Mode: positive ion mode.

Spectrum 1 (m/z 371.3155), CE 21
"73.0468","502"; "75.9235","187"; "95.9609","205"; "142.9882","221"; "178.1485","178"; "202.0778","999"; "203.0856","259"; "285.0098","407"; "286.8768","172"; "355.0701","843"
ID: Reads as siloxane background ion. Estimated probability 0.95. RT = 1686 s

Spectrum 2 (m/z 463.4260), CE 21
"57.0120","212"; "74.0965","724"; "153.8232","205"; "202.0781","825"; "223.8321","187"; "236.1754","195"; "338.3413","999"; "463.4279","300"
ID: Ion formula probably C29H55N2O2+. A better scan would help confirm this. Estimated probability 0.89. RT = 1686 s.
Assigned peaks: m/z 463.4279 C29H55N2O2+ (precursor); m/z 338.3413 C22H44NO+; m/z 74.0965 C4H12N+

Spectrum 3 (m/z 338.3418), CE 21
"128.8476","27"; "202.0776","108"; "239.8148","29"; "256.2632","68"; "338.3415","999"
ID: Ion formula probably C22H44NO+. A better scan would help confirm this. RT = 1686 s

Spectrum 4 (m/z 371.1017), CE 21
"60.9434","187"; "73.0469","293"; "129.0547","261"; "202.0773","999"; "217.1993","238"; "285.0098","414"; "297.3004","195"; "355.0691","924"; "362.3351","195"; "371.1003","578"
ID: Reads as siloxane background ion. A better scan would help confirm this. Estimated probability 0.93. The spectrum may be mixed. RT = 1687 s

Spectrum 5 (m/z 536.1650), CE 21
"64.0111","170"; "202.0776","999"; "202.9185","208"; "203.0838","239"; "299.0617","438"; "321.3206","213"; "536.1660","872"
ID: Reads as siloxane background ion. A better scan would help confirm this. Estimated probability 0.93. RT = 1687 s

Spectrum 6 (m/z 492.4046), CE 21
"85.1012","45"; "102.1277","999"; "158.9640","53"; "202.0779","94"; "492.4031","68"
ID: Tentatively CCCCCCNC(=O)CCC(C)C1CCC2C3C(O)CC4CC(O)CCC4(C)C3CC(O)C12C (C30H53NO4, [M+H]+). Estimated probability 0.50. RT = 1687 s.
Ranked candidates for C30H53NO4 [M+H]+: 50% CCCCCCNC(=O)CCC(C)C1CCC2C3C(O)CC4CC(O)CCC4(C)C3CC(O)C12C; 4% CCCCCCNC(=O)CCC(C)C1CCC2C3C(O)C(O)C4CC(O)CCC4(C)C3CCC12C (in silico); 46% other
Assigned peaks: m/z 492.4031 C30H54NO4+ (precursor); m/z 102.1277 C6H16N+; m/z 85.1012 C6H13+

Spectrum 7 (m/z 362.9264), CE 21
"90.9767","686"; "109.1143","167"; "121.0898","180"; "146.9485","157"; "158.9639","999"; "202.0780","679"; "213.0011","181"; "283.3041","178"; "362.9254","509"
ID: Likely salt cluster ion: C5HO6F6Na4+. Estimated probability 0.87. RT = 1688 s

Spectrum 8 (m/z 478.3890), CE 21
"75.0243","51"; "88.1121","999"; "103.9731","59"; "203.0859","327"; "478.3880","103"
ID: Ion formula probably C29H52NO4+. Likely class: Steroids and steroid derivatives. Estimated probability 0.89. RT = 1688 s.
Assigned peaks: m/z 478.3880 C29H52NO4+ (precursor); m/z 88.1121 C5H14N+

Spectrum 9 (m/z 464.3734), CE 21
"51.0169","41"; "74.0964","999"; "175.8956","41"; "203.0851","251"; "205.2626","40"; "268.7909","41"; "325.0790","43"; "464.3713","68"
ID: Ion formula probably C28H50NO4+. Estimated probability 0.51. RT = 1688 s.
Assigned peaks: m/z 464.3713 C28H50NO4+ (precursor); m/z 74.0964 C4H12N+

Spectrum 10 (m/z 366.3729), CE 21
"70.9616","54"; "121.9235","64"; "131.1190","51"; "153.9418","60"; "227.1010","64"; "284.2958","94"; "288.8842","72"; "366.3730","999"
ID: Ion formula probably C24H48NO+. A better scan would help confirm this. RT = 1688 s

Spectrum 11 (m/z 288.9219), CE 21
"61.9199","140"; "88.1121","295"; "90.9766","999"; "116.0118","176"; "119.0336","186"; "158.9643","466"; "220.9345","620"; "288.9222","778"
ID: Reads as inorganic or metal-containing ion. Estimated probability 0.80. RT = 1689 s

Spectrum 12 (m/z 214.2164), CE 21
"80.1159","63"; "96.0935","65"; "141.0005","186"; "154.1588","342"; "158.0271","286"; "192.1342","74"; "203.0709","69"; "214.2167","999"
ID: Ion formula probably C13H28NO+. The spectrum may be mixed. RT = 1689 s

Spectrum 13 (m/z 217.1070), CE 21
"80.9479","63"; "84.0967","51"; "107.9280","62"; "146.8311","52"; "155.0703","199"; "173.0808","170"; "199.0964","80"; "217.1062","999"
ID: Ion formula probably C10H17O5+. A better scan would help confirm this. Estimated probability 0.82. RT = 1689 s.
Ranked candidates for C10H16O5 [M+H]+: 10% Lactone G (AA-DEG), O=C1CCCCC(=O)OCCOCCO1; 90% other
Assigned peaks: m/z 217.1062 C10H17O5+ (precursor); m/z 199.0964 C10H15O4+ (H2O lost); m/z 173.0808 C8H13O4+ (C2H4O lost); m/z 155.0703 C8H11O3+ (C2H6O2 lost)

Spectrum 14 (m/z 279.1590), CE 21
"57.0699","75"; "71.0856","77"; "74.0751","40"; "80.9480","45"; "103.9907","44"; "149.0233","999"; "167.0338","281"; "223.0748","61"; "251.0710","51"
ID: Tentatively MEHP, CCCCC(CC)COC(=O)c1ccccc1C(=O)O (C16H22O4, [M+H]+). Estimated probability 0.65. RT = 1689 s.
Ranked candidates for C16H22O4 [M+H]+: 65% MEHP, CCCCC(CC)COC(=O)c1ccccc1C(=O)O; 4% Octyl hydrogen phthalate, CCCCCCCCOC(=O)c1ccccc1C(=O)O; 31% other
Assigned peaks: m/z 167.0338 C8H7O4+; m/z 149.0233 C8H5O3+; m/z 71.0856 C5H11+; m/z 57.0699 C4H9+

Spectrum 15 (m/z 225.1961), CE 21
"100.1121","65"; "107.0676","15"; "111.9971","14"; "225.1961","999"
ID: Likely formula C13H24N2O ([M+H]+, ion C13H25N2O+). Estimated probability 0.78. RT = 1689 s.
Ranked candidates for C13H24N2O [M+H]+: 36% Dicyclohexylurea, O=C(NC1CCCCC1)NC1CCCCC1; 64% other
Assigned peaks: m/z 225.1961 C13H25N2O+ (precursor); m/z 100.1121 C6H14N+

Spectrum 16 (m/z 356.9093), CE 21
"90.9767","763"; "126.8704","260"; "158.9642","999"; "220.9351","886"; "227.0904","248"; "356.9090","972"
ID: Reads as inorganic or metal-containing ion. Estimated probability 0.65. RT = 1689 s

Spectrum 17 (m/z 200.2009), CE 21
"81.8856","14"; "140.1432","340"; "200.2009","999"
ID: The ion is C12H26NO+. A better scan would help confirm this. Estimated probability 0.98. RT = 1689 s.
Assigned peaks: m/z 200.2009 C12H26NO+ (precursor); m/z 140.1432 C9H18N+ (C3H8O lost)

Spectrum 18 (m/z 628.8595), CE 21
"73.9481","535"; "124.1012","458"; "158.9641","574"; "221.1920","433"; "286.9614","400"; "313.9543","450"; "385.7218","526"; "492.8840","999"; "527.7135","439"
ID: Reads as inorganic or metal-containing ion. Estimated probability 0.65. RT = 1690 s

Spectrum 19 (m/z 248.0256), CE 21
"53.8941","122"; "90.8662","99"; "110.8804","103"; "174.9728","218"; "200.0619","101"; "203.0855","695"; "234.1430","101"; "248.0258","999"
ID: Ion formula probably C8H11ClN3O2S+. A better scan would help confirm this. RT = 1690 s

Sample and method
Species: Homo sapiens; human cytomegalovirus
Instrument: Thermo Orbitrap Exploris 240
Sample metadata: time: 72 hours post infection; strain: primary human foreskin fibroblasts (HFF); material: cultured primary fibroblast cells; treatment: HCMV infection with phosphonoacetic acid; method: positive mode, reversed phase C18; dose: 100 ug/mL
Project: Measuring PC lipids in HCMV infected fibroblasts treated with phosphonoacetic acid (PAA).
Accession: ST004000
